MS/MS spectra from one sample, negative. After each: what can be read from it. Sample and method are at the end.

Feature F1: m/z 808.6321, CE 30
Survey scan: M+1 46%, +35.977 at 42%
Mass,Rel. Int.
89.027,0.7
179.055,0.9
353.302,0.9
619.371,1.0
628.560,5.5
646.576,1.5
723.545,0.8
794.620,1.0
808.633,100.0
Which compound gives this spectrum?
C47H86NO9-; most likely C47H87NO9 as [M-H]-. No structure assigned. A better scan would help confirm this. (p = 0.85). Elutes at 1.7 min.
Peak assignments: 179.055 C6H11O6- | 353.302 C22H41O3- | 646.576 C41H76NO4- | 723.545 C42H75O9- (loss of C5H11N) | 794.620 C46H84NO9- (loss of CH2) | 808.633 C47H86NO9- precursor

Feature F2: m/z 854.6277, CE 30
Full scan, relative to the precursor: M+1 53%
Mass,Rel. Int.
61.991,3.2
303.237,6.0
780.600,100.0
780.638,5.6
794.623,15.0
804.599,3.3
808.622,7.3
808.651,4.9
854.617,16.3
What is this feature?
Composition C48H89NO9P-; not identified further. Elutes at 1.7 min.

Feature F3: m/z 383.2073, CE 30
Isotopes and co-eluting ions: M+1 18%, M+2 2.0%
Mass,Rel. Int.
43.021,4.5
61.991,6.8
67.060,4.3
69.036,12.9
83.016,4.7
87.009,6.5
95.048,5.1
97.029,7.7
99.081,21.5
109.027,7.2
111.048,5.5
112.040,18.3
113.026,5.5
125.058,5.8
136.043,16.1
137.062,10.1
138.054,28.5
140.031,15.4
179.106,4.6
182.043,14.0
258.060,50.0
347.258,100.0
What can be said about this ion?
Small ions: 113.026 C5H5O3-, 87.009 C3H3O3-. Elutes at 1.7 min.

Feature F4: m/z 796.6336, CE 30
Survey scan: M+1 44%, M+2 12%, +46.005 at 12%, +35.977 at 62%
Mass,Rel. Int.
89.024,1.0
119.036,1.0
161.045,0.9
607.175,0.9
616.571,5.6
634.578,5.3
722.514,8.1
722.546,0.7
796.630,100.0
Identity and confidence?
Best ion formula, uncertain: C46H86NO9-. (p = 0.82). Elutes at 1.7 min.
Peak assignments: 89.024 C3H5O3- | 119.036 C4H7O4- | 161.045 C6H9O5- | 616.571 C40H74NO3- | 634.578 C40H76NO4- | 796.630 C46H86NO9- precursor

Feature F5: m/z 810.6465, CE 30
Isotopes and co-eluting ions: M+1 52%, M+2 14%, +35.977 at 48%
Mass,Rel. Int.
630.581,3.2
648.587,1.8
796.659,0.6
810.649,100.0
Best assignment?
C47H88NO9-; most likely C47H89NO9 as [M-H]-. No structure assigned. (p = 0.82). Elutes at 1.7 min.
Peak assignments: 630.581 C41H76NO3- | 648.587 C41H78NO4- | 810.649 C47H88NO9- precursor

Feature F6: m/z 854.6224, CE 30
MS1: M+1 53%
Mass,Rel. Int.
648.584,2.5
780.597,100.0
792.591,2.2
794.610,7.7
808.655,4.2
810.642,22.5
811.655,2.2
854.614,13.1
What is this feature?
Composition C48H89NO9P-; not identified further. Elutes at 1.7 min.

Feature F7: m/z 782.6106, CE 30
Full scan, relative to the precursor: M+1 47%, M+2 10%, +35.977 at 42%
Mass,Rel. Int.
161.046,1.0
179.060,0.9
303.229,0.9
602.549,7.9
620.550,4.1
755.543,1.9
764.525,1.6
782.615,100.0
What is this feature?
Lipid HexCer 39:2;O3 (C45H85NO9, [M-H]-); chains and positions are not fixed. A better scan would help confirm this. (p = 0.91). Elutes at 1.7 min.
Peak assignments: 161.046 C6H9O5- | 602.549 C39H72NO3- | 620.550 C35H74NO7- | 782.615 C45H84NO9- precursor

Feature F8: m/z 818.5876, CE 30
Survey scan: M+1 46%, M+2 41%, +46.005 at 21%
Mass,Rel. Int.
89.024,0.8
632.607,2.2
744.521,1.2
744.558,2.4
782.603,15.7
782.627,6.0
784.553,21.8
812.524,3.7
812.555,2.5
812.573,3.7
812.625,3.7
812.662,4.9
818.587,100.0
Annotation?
Composition C45H85ClNO9-; not identified further. Another ion of the same compound would help confirm this. Elutes at 1.7 min.

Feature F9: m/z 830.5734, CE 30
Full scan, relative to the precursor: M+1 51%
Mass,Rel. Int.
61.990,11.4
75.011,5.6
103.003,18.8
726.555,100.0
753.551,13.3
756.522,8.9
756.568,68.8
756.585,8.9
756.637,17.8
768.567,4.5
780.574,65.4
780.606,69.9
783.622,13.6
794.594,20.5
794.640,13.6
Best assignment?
Losses from the precursor: HCl to 794.594, C2H2O3 to 756.568. Small ions: 103.003 C3H3O4-. Elutes at 1.7 min.

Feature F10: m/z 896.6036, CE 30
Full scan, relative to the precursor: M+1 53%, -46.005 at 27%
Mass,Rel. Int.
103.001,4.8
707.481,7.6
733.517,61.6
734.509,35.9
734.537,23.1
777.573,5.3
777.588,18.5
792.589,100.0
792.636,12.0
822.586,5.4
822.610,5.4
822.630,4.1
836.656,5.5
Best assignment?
Best ion formula, uncertain: C47H85F3NO11-. Another ion of the same compound would help confirm this. (p = 0.81). Elutes at 1.7 min.

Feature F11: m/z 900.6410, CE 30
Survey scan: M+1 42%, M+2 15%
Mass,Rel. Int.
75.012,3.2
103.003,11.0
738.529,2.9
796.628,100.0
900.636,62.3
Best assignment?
Best ion formula, uncertain: C49H91NO11P-. Another ion of the same compound would help confirm this. Elutes at 1.7 min.

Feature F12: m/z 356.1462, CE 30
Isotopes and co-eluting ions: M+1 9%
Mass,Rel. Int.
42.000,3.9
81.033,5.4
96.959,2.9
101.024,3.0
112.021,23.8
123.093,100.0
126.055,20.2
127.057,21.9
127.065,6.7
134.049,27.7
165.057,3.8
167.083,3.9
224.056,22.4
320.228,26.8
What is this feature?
Ranked ion formulas (unconfirmed): C13H27NO8P- 0.26; C15H22N3O7- 0.24. Small ions: 123.093 C7H11N2-. Elutes at 1.7 min.

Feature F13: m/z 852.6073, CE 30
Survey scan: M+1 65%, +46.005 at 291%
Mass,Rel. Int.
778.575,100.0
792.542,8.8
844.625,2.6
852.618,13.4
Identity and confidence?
Composition C48H87NO9P-; not identified further. A better scan would help confirm this. (p = 0.90). Elutes at 1.7 min.

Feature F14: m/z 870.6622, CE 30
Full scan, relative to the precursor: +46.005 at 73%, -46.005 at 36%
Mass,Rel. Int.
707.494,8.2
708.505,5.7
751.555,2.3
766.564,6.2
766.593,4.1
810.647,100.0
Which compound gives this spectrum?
Best ion formula, uncertain: C49H92NO11-. Another ion of the same compound would help confirm this. (p = 0.83). Elutes at 1.7 min.
Peak assignments: 766.593 C48H80NO6- | 810.647 C47H88NO9- (loss of C2H4O2)

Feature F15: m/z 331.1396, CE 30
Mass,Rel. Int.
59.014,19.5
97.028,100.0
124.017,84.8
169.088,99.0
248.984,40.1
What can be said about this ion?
Best ion formula, uncertain: C15H23O8-. A better scan would help confirm this. (p = 0.83) The spectrum may be mixed. Elutes at 1.7 min.
Peak assignments: 59.014 C2H3O2- | 97.028 C5H5O2- | 169.088 C9H13O3-

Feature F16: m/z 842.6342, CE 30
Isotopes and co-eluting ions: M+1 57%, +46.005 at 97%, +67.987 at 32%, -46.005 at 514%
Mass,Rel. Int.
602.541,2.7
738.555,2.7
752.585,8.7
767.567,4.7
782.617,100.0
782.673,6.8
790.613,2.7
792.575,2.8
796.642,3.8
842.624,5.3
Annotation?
Best ion formula, uncertain: C47H88NO11-. (p = 0.57). Elutes at 1.7 min.
Peak assignments: 767.567 C44H79O10- (loss of C3H9NO) | 782.617 C45H84NO9- (loss of C2H4O2)

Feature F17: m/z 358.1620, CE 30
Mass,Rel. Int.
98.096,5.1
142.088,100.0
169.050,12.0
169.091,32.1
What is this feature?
Ranked ion formulas (unconfirmed): C20H24NO5- 0.21. Small ions: 98.096 C6H12N-. Elutes at 1.7 min.

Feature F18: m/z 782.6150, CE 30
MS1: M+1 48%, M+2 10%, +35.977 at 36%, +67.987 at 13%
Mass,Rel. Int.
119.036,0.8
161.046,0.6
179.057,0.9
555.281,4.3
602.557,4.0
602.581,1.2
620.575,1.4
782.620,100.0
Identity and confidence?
Best ion formula, uncertain: C45H84NO9-. (p = 0.73). Elutes at 1.7 min.
Peak assignments: 119.036 C4H7O4- | 161.046 C6H9O5- | 179.057 C6H11O6- | 602.557 C39H72NO3- | 620.575 C43H74NO- | 782.620 C45H84NO9- precursor

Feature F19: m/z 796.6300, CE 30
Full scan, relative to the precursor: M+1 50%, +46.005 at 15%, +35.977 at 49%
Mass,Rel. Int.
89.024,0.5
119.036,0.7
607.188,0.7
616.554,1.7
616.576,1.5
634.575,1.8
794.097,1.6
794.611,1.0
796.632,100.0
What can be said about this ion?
C46H86NO9-; most likely C46H87NO9 as [M-H]-. No structure assigned. Class: Sphingolipids. A better scan would help confirm this. (p = 0.91). Elutes at 1.7 min.
Peak assignments: 89.024 C3H5O3- | 119.036 C4H7O4- | 616.554 C36H74NO6- | 616.576 C44H74N- | 634.575 C40H76NO4- | 796.632 C46H86NO9- precursor

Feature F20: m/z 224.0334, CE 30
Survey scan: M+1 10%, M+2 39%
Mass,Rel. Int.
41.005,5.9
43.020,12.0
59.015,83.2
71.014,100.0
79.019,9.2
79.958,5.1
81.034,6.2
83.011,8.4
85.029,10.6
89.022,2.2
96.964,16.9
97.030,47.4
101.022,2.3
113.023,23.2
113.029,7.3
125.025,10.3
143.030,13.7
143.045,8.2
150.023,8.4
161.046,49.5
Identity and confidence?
Best ion formula, uncertain: C7H11ClNO5-. (p = 0.53). Elutes at 1.7 min.
Peak assignments: 41.005 C2HO- | 43.020 C2H3O- | 59.015 C2H3O2- | 71.014 C3H3O2- | 79.019 C5H3O- | 81.034 C5H5O- | 85.029 C4H5O2- | 97.030 C5H5O2- | 113.023 C5H5O3- | 125.025 C6H5O3- (loss of CH6ClNO2) | 161.046 C6H9O5- (loss of CH2ClN)

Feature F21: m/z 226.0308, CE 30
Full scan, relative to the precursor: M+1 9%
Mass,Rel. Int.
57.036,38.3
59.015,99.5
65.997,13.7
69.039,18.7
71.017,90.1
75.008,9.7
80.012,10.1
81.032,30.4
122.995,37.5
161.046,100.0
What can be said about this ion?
Small ions: 75.008 C2H3O3-, 59.015 C2H3O2-. Elutes at 1.7 min.

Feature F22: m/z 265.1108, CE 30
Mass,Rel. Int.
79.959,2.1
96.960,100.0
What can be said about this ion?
C11H21O5S-; most likely C11H22O5S as [M-H]-. No structure assigned. Class: Organic sulfuric acids and derivatives. A better scan would help confirm this. (p = 0.91) The spectrum may be mixed. Elutes at 1.7 min.
Candidates for C11H22O5S [M-H]-, with the chance of each: 3-oxoundecyl hydrogen sulfate, CCCCCCCCC(=O)CCOS(=O)(=O)O: 12% | something else: 88%
Peak assignments: 96.960 HO4S-

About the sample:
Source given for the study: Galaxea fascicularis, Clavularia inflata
MS platform: ABI Sciex 6600 TripleTOF
Preparation in this study: Frozen holobiont ground, extracted with methanol/acetonitrile/water (2:2:1), dried, reconstituted in acetonitrile/water; HILIC (BEH Amide) LC-MS/MS on TripleTOF 6600, IDA, positive and negative modes.
Study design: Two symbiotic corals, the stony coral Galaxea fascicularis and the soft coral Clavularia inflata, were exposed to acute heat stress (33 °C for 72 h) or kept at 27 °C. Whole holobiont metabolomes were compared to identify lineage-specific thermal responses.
Treatment: control (27 °C)
Material: whole coral holobiont
Method: HILIC, negative mode
Time: 72 h
Dataset: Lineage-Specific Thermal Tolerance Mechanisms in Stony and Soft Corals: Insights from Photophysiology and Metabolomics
